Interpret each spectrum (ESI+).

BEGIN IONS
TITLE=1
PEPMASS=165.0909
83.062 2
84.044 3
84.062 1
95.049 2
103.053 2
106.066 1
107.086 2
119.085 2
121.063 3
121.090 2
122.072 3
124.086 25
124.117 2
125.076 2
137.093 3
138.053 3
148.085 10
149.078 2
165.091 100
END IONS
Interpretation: Tentative composition C10H13O2+. This scan alone may not settle the call. Retention 589 s.

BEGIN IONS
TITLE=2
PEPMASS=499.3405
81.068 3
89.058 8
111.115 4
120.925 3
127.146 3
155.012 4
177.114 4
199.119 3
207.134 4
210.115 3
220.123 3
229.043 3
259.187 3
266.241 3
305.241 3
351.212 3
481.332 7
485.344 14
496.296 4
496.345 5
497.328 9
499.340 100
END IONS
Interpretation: Tentative composition C31H47O5+. Retention 388 s.

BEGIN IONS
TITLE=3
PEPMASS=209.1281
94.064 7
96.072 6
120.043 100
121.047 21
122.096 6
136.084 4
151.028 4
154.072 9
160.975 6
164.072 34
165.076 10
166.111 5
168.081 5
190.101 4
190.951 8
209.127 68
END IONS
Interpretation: Tentative composition C11H17N2O2+. Much of the strong signal is not assigned to this ion. Retention 223 s.

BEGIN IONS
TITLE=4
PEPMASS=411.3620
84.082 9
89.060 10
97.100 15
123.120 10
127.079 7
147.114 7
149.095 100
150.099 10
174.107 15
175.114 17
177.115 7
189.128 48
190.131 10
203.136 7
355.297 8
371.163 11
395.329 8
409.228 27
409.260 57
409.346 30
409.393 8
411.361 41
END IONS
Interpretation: Tentative composition C29H47O+. Another ion of the same compound would help confirm this. Retention 348 s.

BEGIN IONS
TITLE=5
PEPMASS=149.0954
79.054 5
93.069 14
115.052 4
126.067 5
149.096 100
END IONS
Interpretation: Tentative composition C10H13O+. Estimated probability 0.62. Retention 273 s.
Peak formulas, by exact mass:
- 79.054: C6H7+ loss of C4H6O
- 93.069: C7H9+ loss of C3H4O
- 149.096: precursor

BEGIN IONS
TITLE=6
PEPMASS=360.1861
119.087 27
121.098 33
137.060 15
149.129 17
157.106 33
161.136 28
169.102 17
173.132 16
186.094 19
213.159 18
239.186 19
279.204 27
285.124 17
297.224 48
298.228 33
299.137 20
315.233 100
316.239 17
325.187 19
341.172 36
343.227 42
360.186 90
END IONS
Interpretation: Precursor loses C8H13NO5 to 157.106. Low-mass fragments fit 137.060 C8H9O2+. Retention 281 s.

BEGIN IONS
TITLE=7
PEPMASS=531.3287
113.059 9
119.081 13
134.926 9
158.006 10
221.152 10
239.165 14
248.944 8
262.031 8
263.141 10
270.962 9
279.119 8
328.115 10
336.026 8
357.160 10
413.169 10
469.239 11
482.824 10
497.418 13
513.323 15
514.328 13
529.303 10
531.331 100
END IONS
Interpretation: Tentative composition C29H48NaO7+. Retention 290 s.

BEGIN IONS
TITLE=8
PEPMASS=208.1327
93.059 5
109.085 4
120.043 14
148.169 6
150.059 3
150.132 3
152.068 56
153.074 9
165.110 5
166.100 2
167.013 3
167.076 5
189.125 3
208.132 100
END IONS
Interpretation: The ion is C12H18NO2+. This scan alone may not settle the call. Retention 318 s.

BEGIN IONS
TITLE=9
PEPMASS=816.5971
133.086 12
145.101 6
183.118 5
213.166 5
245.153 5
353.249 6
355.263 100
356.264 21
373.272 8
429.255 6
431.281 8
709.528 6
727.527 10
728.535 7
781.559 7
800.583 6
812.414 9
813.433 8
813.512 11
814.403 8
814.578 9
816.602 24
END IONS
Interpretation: Tentative composition C48H82NO9+. Estimated probability 0.72. Retention 401 s.
Peak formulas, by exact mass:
- 145.101: C11H13+
- 245.153: C16H21O2+
- 355.263: C24H35O2+
- 373.272: C24H37O3+
- 727.527: C48H71O5+ loss of H11NO4
- 781.559: C48H77O8+ loss of H2O + NH3
- 816.602: precursor
Structure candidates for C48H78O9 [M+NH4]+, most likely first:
- CC(CCC(=O)OC1CCC2(C)C(C1)CC(O)C1C2CC(O)C2(C)C(C(C)CCC(=O)O)CCC12)C1CCC2C3C(O)CC4CC(O)CCC4(C)C3CC(O)C12C (0.35)
- CC(CCC(=O)OC(=O)CCC(C)C1CCC2C3C(O)CC4CC(O)CCC4(C)C3CC(O)C12C)C1CCC2C3C(O)CC4CC(O)CCC4(C)C3CC(O)C12C (0.09)
- CC(CCC(=O)O)C1CCC2C3C(O)CC4CCCC(C5CC(O)CC6CC(O)C7C8CCC(C(C)CCC(=O)O)C8(C)C(O)CC7C65C)C4(C)C3CC(O)C12C (0.06)
- something else (0.50)

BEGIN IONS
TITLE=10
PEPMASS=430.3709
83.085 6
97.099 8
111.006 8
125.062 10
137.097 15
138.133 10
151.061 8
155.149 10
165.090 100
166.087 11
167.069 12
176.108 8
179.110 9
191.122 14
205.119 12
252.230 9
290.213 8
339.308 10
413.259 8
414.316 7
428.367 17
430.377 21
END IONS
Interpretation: Low-mass fragments fit 151.061 C6H7N4O+, 83.085 C6H11+. Retention 512 s.

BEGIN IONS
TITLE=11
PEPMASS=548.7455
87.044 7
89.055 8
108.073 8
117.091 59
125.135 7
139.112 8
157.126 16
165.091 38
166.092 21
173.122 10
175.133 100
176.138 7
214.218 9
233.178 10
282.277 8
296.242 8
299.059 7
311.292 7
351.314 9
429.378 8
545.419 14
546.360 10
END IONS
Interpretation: Low-mass fragments fit 165.091 C10H13O2+, 139.112 C9H15O+, 87.044 C4H7O2+. Retention 530 s.

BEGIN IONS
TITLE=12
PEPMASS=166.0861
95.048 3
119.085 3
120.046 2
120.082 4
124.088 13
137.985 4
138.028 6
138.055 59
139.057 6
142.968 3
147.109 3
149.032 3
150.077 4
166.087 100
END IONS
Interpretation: Likely formula C9H11NO2 ([M+H]+, ion C9H12NO2+). This scan alone may not settle the call. Estimated probability 0.91. Retention 349 s.
Peak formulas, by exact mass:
- 138.055: C7H8NO2+ loss of C2H4
- 166.087: precursor
Structure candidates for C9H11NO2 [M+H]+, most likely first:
- Phenylalanine, NC(Cc1ccccc1)C(=O)O (0.20)
- something else (0.80)

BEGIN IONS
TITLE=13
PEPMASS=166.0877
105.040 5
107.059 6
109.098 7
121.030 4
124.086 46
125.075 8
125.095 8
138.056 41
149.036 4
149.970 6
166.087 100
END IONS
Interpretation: Precursor loses C2H4 to 138.056. Retention 436 s.

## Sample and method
Organism: Homo sapiens
Acquired on: maXis impact HD
Study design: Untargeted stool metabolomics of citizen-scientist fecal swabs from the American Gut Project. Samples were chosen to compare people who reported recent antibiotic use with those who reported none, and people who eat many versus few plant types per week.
Extract: 90% ethanol-water
Method: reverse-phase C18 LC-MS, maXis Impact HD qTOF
Material: stool (fecal swab)
Data set: American Gut Phase 1 - Metabolomics
